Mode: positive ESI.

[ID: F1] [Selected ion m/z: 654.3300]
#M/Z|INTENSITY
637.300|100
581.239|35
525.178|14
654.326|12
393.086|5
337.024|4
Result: Fragment formulas: 581.239 C29H43O8P2+, 525.178 C25H35O8P2+, 393.086 C15H23O8P2+. Best ion formula, uncertain: C33H54NO8P2+. RT 155 s.

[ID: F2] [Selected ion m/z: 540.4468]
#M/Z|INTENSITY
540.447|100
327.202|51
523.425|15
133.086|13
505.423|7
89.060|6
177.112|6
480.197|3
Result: C28H62NO8+; most likely C28H58O8 as [M+NH4]+. No structure assigned. RT 148 s.
Structure candidates for C28H58O8 [M+NH4]+, most likely first: CCCCCCCCCCCCCCOCCOCCOCCOCCOCCOCCOCCO 26% | CCCCCCCCCCCCC(C)OCCOCCOCCOCCOCCOCCOCCO (in silico) 6% | not listed 68%

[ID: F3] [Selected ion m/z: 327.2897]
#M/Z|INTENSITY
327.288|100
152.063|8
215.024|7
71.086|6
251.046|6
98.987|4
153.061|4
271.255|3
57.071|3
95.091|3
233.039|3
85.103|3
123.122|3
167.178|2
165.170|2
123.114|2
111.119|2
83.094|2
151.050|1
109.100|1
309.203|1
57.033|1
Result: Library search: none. No confident formula. Fragments with one fitting formula: 167.178 C12H23+, 71.086 C5H11+, 57.071 C4H9+, 57.033 C3H5O+. RT 195 s.

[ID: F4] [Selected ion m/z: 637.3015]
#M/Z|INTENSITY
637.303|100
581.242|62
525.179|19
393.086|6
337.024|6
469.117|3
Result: Best ion formula, uncertain: C33H51O8P2+. This ion alone may not settle the call. RT 165 s.

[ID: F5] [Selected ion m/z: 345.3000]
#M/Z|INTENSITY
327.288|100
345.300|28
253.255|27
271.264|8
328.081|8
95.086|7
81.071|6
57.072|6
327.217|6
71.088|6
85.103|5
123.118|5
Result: Assigned ions: 327.288 C20H39O3+, 271.264 C17H35O2+, 253.255 C17H33O+, 95.086 C7H11+, 85.103 C6H13+, 81.071 C6H9+. A weak lead: MG 17:0, C20H40O4, [M+H]+. RT 188 s.

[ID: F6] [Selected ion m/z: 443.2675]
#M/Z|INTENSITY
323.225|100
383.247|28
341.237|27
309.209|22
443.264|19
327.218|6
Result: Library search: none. Candidate ion formulas, none certain: C29H35N2O2+ (93% of fragment height); C20H45O6P2+ (96% of fragment height). Losses from the precursor: C2H4O2 to 383.247. RT 188 s.

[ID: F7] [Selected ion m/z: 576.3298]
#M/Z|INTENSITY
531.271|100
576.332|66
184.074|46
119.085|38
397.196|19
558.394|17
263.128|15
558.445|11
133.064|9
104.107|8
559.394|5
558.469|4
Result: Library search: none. No confident formula. Losses from the precursor: C2H7N to 531.271. Fragments with one fitting formula: 104.107 C5H14NO+. RT 169 s.

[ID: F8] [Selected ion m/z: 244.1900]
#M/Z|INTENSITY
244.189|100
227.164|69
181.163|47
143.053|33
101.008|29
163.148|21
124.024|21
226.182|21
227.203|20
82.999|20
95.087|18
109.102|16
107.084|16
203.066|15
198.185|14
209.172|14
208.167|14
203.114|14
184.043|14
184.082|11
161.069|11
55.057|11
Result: The ion is C13H26NO3+. A better scan would help confirm this. RT 193 s.

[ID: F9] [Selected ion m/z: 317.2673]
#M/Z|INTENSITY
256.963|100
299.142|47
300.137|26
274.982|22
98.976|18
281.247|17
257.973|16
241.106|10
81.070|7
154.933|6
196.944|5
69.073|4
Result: Best ion formula, uncertain: C18H37O4+. A better scan would help confirm this. Much of the strong signal is not assigned to this ion. RT 180 s.

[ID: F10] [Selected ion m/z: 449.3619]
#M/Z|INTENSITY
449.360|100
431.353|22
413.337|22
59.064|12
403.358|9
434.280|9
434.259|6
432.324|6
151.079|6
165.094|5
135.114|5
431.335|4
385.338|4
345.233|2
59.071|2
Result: Main product ions: 431.353 C28H47O3+, 403.358 C27H47O2+. Best ion formula, uncertain: C28H49O4+. RT 148 s.

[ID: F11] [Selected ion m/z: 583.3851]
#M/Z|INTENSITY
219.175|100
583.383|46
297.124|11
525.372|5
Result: Assigned ions: 525.372 C32H49N2O4+, 297.124 C17H17N2O3+, 219.175 C15H23O+. Best ion formula, uncertain: C33H51N4O5+. RT 151 s.
Structure candidates for C33H47N3O5 [M+NH4]+, most likely first: CC(C)(C)c1cc(Cn2c(=O)[nH]c(=O)n(Cc3cc(C(C)(C)C)c(O)c(C(C)(C)C)c3)c2=O)cc(C(C)(C)C)c1O 46% | not listed 54%

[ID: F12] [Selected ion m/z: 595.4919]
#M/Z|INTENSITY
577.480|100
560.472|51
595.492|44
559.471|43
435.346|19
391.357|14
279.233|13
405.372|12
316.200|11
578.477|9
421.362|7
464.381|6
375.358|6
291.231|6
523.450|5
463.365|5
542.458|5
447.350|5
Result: Peaks explained: 577.480 C36H65O5+, 559.471 C36H63O4+, 435.346 C27H47O4+, 391.357 C26H47O2+. C36H67O6+; most likely C36H66O6 as [M+H]+. No structure assigned. RT 148 s.

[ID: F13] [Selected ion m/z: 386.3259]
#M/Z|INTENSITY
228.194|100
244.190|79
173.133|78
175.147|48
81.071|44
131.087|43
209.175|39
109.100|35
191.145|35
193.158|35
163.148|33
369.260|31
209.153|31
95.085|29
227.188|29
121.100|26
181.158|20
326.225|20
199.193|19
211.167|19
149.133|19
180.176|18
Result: Best ion formula, uncertain: C22H44NO4+. A better scan would help confirm this. RT 187 s.

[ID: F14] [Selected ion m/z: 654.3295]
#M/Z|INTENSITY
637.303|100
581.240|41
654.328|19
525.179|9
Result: Assigned ions: 637.303 C33H51O8P2+, 581.240 C29H43O8P2+. [M+NH4]+ of C33H50O8P2; a weak lead is CC(C)(C)c1ccc(OP2(=O)OCC3(CO2)COP(=O)(Oc2ccc(C(C)(C)C)cc2C(C)(C)C)OC3)c(C(C)(C)C)c1 or something close to it. RT 177 s.
Structure candidates for C33H50O8P2 [M+NH4]+, most likely first: CC(C)(C)c1ccc(OP2(=O)OCC3(CO2)COP(=O)(Oc2ccc(C(C)(C)C)cc2C(C)(C)C)OC3)c(C(C)(C)C)c1 39% | not listed 61%

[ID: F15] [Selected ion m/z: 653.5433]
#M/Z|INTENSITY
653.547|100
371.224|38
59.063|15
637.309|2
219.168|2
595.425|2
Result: The ion is C38H73N2O6+. This ion alone may not settle the call. RT 151 s.

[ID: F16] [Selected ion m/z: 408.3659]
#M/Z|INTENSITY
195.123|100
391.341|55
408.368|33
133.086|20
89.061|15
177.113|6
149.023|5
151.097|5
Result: Peaks explained: 391.341 C22H47O5+, 195.123 C8H19O5+, 151.097 C6H15O4+. [M+NH4]+ of C22H46O5; a weak lead is 2-[2-[2-(2-tetradecoxyethoxy)ethoxy]ethoxy]ethanol, CCCCCCCCCCCCCCOCCOCCOCCOCCO or something close to it. Class: Organooxygen compounds. RT 157 s.
Structure candidates for C22H46O5 [M+NH4]+, most likely first: 2-[2-[2-(2-tetradecoxyethoxy)ethoxy]ethoxy]ethanol, CCCCCCCCCCCCCCOCCOCCOCCOCCO 51% | not listed 49%

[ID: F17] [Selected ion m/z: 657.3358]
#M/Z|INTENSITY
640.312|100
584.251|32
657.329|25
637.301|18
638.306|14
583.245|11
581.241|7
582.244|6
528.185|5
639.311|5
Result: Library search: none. Candidate ion formulas, none certain: C35H49N2O10+ (57% of fragment height). Losses from the precursor: NH3 to 640.312. RT 160 s.

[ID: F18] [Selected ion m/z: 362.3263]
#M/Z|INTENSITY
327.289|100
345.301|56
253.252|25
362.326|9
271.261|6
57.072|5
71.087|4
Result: Main product ions: 345.301 C20H41O4+, 327.289 C20H39O3+. Probably MG 17:0, C20H40O4, as [M+NH4]+. RT 193 s.

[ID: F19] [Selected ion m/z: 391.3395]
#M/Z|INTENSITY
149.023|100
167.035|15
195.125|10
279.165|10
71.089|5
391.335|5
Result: The ion is C22H47O5+. This ion alone may not settle the call. RT 157 s.

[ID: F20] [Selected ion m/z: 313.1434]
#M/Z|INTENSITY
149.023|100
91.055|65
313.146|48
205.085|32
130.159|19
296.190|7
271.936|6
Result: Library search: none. No confident formula. Fragments with one fitting formula: 130.159 C8H20N+, 91.055 C7H7+. Commonly read as 91.055 (benzyl or tropylium), though other structures fit. RT 186 s.

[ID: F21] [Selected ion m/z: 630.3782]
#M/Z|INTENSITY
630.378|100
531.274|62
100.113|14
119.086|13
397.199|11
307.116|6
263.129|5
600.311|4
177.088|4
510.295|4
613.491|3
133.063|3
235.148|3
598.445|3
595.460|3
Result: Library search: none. No confident formula. Fragments with one fitting formula: 119.086 C9H11+, 100.113 C6H14N+. RT 172 s.

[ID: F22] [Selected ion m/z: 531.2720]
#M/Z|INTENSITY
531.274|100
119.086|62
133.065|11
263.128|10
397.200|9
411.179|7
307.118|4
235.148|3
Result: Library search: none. Candidate ion formulas, none certain: C33H39O6+ (100% of fragment height). Fragments with one fitting formula: 119.086 C9H11+. RT 167 s.

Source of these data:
Organism or sample type: Homo sapiens
Sample: clinical group: Coats disease
Project: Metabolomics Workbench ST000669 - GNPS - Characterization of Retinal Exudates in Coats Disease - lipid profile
